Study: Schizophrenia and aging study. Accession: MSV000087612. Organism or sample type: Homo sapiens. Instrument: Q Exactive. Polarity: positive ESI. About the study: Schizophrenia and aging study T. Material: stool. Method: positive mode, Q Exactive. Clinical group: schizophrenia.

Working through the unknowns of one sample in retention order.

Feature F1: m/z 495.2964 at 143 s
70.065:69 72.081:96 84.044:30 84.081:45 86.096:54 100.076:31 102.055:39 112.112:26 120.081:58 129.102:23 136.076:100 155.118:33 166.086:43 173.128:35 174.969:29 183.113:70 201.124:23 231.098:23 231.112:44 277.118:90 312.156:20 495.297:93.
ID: C28H39N4O4+; most likely C28H38N4O4 as [M+H]+. No structure assigned. This scan alone may not settle the call.
Structure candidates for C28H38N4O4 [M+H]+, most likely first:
O=C1CC2NCCCNCCCCN(CCCN1)C(=O)CCc1ccc(O)c(c1)Oc1ccc2cc1 (in silico): 0.14
other: 0.86

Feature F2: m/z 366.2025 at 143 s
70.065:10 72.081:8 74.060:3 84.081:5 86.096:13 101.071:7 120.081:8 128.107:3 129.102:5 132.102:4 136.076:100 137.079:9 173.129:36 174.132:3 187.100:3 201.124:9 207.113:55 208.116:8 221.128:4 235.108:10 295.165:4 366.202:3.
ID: C18H28N3O5+; most likely C18H27N3O5 as [M+H]+. No structure assigned.
Structure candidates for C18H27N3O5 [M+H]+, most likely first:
Ala-Tyr-Leu, CC(C)CC(NC(=O)C(Cc1ccc(O)cc1)NC(=O)C(C)N)C(=O)O: 0.05
Ala-Tyr-Ile, CCC(C)C(NC(=O)C(Cc1ccc(O)cc1)NC(=O)C(C)N)C(=O)O: 0.04
Tyr-Ala-Leu, CC(C)CC(NC(=O)C(C)NC(=O)C(N)Cc1ccc(O)cc1)C(=O)O: 0.04
other: 0.87

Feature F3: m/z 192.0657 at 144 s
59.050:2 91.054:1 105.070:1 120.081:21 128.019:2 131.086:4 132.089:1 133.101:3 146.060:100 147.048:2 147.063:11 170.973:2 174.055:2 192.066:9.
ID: Precursor loses CH2O2 to 146.060. [M+H]+ of C10H9NO3; best candidate, uncertain: 5-hydroxyindole-3-acetic acid, O=C(O)Cc1c[nH]c2ccc(O)cc12.
Structure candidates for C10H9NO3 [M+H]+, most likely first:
5-hydroxyindole-3-acetic acid, O=C(O)Cc1c[nH]c2ccc(O)cc12: 0.55
(2-oxo-2,3-dihydro-1H-indol-3-yl)acetic acid, O=C(O)CC1C(O)=Nc2ccccc21: 0.07
other: 0.38

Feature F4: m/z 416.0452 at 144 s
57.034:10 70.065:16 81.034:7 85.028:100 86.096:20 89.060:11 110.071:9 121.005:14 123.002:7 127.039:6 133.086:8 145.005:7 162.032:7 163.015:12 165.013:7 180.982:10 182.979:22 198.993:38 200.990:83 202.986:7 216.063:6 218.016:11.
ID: Tentatively Sucralose, OCC1OC(OC2(CCl)OC(CCl)C(O)C2O)C(O)C(O)C1Cl or a related isomer (C12H19Cl3O8, [M+NH4]+). What was isolated is the M+2 isotope of that ion.

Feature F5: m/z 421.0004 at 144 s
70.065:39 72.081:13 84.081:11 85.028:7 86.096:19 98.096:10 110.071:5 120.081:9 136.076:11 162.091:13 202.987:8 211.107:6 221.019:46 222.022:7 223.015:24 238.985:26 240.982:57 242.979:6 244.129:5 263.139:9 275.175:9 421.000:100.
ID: Fragments with one fitting formula: 136.076 C8H10NO+, 86.096 C5H12N+, 84.081 C5H10N+, 72.081 C4H10N+, 70.065 C4H8N+.

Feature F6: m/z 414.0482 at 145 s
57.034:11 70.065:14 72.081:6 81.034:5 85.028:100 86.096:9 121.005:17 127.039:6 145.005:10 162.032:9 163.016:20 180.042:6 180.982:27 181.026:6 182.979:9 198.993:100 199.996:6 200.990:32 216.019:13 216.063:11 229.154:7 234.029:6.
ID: Likely Sucralose, OCC1OC(OC2(CCl)OC(CCl)C(O)C2O)C(O)C(O)C1Cl or a close isomer (C12H19Cl3O8, [M+NH4]+).
Structure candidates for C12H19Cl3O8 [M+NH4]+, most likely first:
Sucralose, OCC1OC(OC2(CCl)OC(CCl)C(O)C2O)C(O)C(O)C1Cl: 0.46
OCC1OC(CCl)(OC2OC(CCl)C(Cl)C(O)C2O)C(O)C1O: 0.08
OC1C(CCl)OC(OC2(CCl)OC(CCl)C(O)C2O)C(O)C1O: 0.06
OCC1(OC2OC(CCl)C(Cl)C(O)C2O)OC(CCl)C(O)C1O: 0.05
other: 0.35

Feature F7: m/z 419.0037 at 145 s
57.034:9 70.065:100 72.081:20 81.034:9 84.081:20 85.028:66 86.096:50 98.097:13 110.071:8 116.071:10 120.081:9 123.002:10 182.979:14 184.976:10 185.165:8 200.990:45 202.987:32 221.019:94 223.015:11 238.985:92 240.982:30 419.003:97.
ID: Fragments with one fitting formula: 86.096 C5H12N+, 85.028 C4H5O2+, 84.081 C5H10N+, 72.081 C4H10N+, 70.065 C4H8N+.

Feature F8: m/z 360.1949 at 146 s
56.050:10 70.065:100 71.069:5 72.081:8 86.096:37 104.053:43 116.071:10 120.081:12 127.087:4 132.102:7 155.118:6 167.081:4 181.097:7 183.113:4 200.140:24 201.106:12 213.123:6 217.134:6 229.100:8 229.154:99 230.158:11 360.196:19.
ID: C16H30N3O4S+; most likely C16H29N3O4S as [M+H]+. No structure assigned.
Structure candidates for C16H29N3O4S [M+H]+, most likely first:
Met-Pro-Leu, CSCCC(N)C(=O)N1CCCC1C(=O)NC(CC(C)C)C(=O)O: 0.20
Met-Pro-Ile, CCC(C)C(NC(=O)C1CCCN1C(=O)C(N)CCSC)C(=O)O: 0.17
other: 0.63
